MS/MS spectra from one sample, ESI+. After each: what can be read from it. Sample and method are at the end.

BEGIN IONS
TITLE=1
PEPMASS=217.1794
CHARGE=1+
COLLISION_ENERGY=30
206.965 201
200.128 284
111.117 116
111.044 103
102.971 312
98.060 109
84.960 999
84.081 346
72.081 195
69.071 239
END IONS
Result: By mass alone: 111.117 C8H15+. No confident formula. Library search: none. The spectrum may be mixed. tR 1.2 min.

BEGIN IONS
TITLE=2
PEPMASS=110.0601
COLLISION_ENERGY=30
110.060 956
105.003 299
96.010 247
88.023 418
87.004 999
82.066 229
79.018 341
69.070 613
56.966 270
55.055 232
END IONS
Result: Tentative composition C6H8NO+. This spectrum alone may not be enough to confirm it. Some main peaks are unassigned, so the spectrum may be mixed. The spectrum may be mixed. tR 1.1 min.

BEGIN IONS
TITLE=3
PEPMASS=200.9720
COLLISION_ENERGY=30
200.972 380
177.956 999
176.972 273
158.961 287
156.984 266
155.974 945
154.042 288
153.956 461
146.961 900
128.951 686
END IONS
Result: Reads as inorganic or metal-containing ion. Estimated probability 0.80. tR 1.2 min.

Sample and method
Source: Mus musculus
Mass spectrometer: Thermo Q Exactive Orbitrap
Strain: C57BL/6
Treatment: unilateral ischemia-reperfusion (UIR)
Material: kidney
Method: positive mode
Time: day 21 after surgery
Project: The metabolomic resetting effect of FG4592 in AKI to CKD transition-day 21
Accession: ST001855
